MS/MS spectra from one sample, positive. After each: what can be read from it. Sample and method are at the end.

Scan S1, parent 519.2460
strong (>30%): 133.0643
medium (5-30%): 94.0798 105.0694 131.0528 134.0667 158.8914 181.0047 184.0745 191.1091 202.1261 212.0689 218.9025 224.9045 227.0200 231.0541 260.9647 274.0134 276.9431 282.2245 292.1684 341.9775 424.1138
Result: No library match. No confident formula. By mass alone: 105.0694 C8H9+. Elutes at 465 s.

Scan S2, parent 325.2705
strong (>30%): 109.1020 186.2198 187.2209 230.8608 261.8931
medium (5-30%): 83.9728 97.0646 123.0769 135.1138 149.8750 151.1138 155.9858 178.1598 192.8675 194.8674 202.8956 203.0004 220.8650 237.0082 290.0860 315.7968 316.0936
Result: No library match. No confident formula. By mass alone: 109.1020 C8H13+. Elutes at 502 s.

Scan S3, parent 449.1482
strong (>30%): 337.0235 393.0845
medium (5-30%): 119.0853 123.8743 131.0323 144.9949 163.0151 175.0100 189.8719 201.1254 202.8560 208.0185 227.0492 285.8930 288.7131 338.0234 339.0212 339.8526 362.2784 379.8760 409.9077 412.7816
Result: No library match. No confident formula. Mass differences fit C4H8 to 393.0845. By mass alone: 119.0853 C9H11+. Elutes at 522 s.

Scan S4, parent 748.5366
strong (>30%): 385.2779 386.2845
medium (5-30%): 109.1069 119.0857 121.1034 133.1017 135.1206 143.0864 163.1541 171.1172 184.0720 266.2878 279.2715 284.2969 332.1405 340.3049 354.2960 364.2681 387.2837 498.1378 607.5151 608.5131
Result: Best ion formula, uncertain: C36H78NO14+. The call may need more than this one scan. Elutes at 721 s.
Peak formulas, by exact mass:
608.5131: C33H70NO8+
607.5151: C34H71O8+
386.2845: C28H36N+
364.2681: C18H38NO6+
171.1172: C13H15+
143.0864: C11H11+
133.1017: C10H13+
119.0857: C9H11+

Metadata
Source: Homo sapiens
MS platform: maXis
Study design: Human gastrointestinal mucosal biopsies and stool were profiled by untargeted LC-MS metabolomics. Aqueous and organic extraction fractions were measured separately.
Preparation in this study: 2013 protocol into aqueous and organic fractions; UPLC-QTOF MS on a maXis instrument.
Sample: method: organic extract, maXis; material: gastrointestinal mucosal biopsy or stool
Study: Human dataset
